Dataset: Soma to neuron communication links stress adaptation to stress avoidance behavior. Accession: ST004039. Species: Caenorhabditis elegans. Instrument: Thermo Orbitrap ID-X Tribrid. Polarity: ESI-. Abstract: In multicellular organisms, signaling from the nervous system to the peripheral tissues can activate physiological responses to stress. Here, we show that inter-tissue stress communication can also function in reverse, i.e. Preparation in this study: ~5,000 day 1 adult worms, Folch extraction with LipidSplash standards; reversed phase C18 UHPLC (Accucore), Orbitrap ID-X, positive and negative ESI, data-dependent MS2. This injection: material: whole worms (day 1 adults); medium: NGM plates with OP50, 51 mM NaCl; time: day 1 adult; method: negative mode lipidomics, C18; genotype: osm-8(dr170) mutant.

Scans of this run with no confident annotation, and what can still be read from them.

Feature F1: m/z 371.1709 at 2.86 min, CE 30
59.0138 100 C2H3O2-
87.0086 28 C3H3O3-
147.8354 24
Annotation: Ion formula probably C18H27O8-. Confidence 0.86. The spectrum may be mixed.

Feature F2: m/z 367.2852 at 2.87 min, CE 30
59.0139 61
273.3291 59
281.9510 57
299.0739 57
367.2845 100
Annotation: Ion formula probably C22H39O4-.

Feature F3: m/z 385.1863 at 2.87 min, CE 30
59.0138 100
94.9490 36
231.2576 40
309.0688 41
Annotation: Ion formula probably C19H29O8-. The spectrum may be mixed.

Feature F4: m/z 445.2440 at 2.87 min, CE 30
59.0139 100 C2H3O2-
87.0087 28 C3H3O3-
143.0718 32 C7H11O3-
175.0878 31
401.9028 23
445.2410 44 precursor
Annotation: Ion formula C22H37O9-; adduct and structure open. A better scan would help confirm this. Confidence 0.90. The spectrum may be mixed.

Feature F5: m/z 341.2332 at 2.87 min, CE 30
59.0137 61 C2H3O2-
87.0086 36 C3H3O3-
158.8914 32
276.1418 35
341.2338 100 precursor
Annotation: Ion formula probably C19H33O5-. Confidence 0.90. The spectrum may be mixed.

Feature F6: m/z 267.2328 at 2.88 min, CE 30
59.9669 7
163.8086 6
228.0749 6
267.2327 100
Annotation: Ion formula probably C17H31O2-. A better scan would help confirm this.

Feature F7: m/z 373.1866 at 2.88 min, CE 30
59.0138 100 C2H3O2-
69.8837 19
87.0088 20 C3H3O3-
113.0611 19 C6H9O2-
156.1901 23
Annotation: Ion formula probably C18H29O8-. Confidence 0.89. The spectrum may be mixed.

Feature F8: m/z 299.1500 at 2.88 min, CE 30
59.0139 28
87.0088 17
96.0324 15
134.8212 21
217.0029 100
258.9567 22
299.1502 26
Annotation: Not annotated. The spectrum may be mixed.

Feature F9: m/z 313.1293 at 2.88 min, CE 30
59.0138 100 C2H3O2-
80.0608 21
Annotation: Ion formula probably C15H21O7-. A better scan would help confirm this. Confidence 0.86. The spectrum may be mixed.

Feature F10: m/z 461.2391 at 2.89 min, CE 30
59.0138 100 C2H3O2-
60.0162 18
75.9346 16
80.9169 56
97.0660 25 C6H9O-
113.0608 17 C6H9O2-
159.0667 17 C7H11O4-
201.9443 17
430.6511 19
Annotation: Ion formula C22H37O10-; adduct and structure open. A better scan would help confirm this. Confidence 0.93. The spectrum may be mixed.

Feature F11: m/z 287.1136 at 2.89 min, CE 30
59.0138 100 C2H3O2-
87.0088 23 C3H3O3-
232.8140 14
287.1139 40 precursor
Annotation: Ion formula probably C13H19O7-. Confidence 0.54. The spectrum may be mixed.

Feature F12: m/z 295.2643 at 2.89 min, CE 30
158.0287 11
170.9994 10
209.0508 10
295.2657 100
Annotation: Ion formula C19H35O2-; adduct and structure open. A better scan would help confirm this. The spectrum may be mixed.

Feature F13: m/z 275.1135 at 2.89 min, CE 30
59.0139 100 C2H3O2-
60.9459 34
87.0091 40 C3H3O3-
99.0456 42 C5H7O2-
143.0710 62 C7H11O3-
157.8079 34
235.8899 33
Annotation: Ion formula probably C12H19O7-. A better scan would help confirm this. Confidence 0.87. The spectrum may be mixed.

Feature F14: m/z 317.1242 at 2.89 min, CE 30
59.0138 100 C2H3O2-
87.0088 23 C3H3O3-
94.1284 11
99.0454 47 C5H7O2-
208.0249 11
235.9734 18
Annotation: Ion formula C14H21O8-; adduct and structure open. A better scan would help confirm this. Confidence 0.93. The spectrum may be mixed.

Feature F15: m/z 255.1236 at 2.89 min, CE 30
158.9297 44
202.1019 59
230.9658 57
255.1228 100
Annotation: Ion formula probably C13H19O5-. A better scan would help confirm this. The spectrum may be mixed.

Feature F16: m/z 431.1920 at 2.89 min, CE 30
56.0116 29
59.0138 100 C2H3O2-
87.0089 47 C3H3O3-
89.9920 27
129.0560 86 C6H9O3-
188.9489 35
392.0960 27
403.8564 31
Annotation: Ion formula probably C20H31O10-. A better scan would help confirm this. Confidence 0.76. The spectrum may be mixed.

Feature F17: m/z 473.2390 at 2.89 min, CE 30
59.0139 100 C2H3O2-
87.0091 35 C3H3O3-
115.0973 24
347.2527 28
393.0276 20
Annotation: Ion formula probably C23H37O10-. A better scan would help confirm this. Confidence 0.71. The spectrum may be mixed.

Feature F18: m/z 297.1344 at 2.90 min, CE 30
59.0135 99 C2H3O2-
121.0294 100 C7H5O2-
269.8936 61
Annotation: Ion formula probably C15H21O6-. A better scan would help confirm this. Confidence 0.86. The spectrum may be mixed.

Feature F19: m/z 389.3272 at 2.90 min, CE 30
58.9302 6
59.0138 100 C2H3O2-
87.0087 11 C3H3O3-
192.8020 6
227.8289 7
329.1625 8
373.8321 7
Annotation: Ion formula C22H45O5-; adduct and structure open. A better scan would help confirm this. Confidence 0.93. The spectrum may be mixed.
